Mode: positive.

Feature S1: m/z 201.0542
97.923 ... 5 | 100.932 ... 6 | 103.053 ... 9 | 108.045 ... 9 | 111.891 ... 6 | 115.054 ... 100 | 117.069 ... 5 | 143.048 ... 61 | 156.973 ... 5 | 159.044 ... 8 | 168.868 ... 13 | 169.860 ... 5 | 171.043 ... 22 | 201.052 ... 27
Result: Best ion formula, uncertain: C12H9O3+. The call may need more than this one scan. Confidence 0.84.
Annotated peaks: m/z 103.053 C8H7+ (loss of C4H2O3); m/z 115.054 C9H7+ (loss of C3H2O3); m/z 117.069 C9H9+ (loss of C3O3); m/z 143.048 C10H7O+ (loss of C2H2O2); m/z 159.044 C10H7O2+ (loss of C2H2O); m/z 171.043 C11H7O2+ (loss of CH2O); m/z 201.052 precursor
Chance of each structure for C12H10O4 [M+H-H2O]+: Piperic Acid, O=C(O)C=CC=Cc1ccc2c(c1)OCO2 0.30; none of these 0.70

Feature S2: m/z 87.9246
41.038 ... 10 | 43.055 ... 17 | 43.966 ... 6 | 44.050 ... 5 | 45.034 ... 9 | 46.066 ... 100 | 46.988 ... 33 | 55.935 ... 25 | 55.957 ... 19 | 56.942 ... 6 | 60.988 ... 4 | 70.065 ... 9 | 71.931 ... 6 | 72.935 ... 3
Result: Not annotated.

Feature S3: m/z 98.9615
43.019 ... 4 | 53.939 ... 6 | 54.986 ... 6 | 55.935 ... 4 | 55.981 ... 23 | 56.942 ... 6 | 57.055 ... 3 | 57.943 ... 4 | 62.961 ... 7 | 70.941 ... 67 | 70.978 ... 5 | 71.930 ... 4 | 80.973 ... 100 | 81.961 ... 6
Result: Likely inorganic or metal-containing ion. Confidence 0.80.

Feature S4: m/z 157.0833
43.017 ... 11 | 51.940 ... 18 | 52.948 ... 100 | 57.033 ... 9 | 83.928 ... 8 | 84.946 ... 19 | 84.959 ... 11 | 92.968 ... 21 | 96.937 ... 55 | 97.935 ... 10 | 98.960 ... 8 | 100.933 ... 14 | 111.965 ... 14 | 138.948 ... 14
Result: No annotation.

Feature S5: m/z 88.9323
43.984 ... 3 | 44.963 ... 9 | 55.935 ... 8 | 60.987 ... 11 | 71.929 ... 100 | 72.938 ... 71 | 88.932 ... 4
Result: Likely inorganic or metal-containing ion. Confidence 0.80.

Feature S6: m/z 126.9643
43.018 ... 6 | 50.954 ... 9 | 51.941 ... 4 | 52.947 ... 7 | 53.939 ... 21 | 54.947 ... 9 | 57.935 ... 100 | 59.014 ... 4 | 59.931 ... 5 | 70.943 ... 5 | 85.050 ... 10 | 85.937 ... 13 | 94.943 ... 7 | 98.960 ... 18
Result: Likely inorganic or metal-containing ion. Confidence 0.80.

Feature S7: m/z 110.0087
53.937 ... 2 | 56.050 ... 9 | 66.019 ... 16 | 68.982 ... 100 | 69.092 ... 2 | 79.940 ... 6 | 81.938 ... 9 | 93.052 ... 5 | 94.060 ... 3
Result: Likely inorganic or metal-containing ion. Confidence 0.80.

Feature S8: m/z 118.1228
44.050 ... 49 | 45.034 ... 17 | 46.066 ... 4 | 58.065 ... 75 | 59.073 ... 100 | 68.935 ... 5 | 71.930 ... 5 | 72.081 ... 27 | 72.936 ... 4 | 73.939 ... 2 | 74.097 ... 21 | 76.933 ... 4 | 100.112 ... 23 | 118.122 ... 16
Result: [M+H]+ of C6H15NO, probably N,N-Diethylethanolamine, CCN(CC)CCO. Class: Organonitrogen compounds. Confidence 0.80.
Annotated peaks: m/z 44.050 C2H6N+ (loss of C4H10O); m/z 45.034 C2H5O+ (loss of C4H11N); m/z 46.066 C2H8N+ (loss of C4H8O); m/z 58.065 C3H8N+ (loss of C3H8O); m/z 72.081 C4H10N+ (loss of C2H6O); m/z 74.097 C4H12N+ (loss of C2H4O); m/z 100.112 C6H14N+ (loss of H2O); m/z 118.122 precursor
Chance of each structure for C6H15NO [M+H]+: N,N-Diethylethanolamine, CCN(CC)CCO 0.80; none of these 0.20

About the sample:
Organism: Homo sapiens
Instrument: 6545 Q-TOF LC/MS
Title: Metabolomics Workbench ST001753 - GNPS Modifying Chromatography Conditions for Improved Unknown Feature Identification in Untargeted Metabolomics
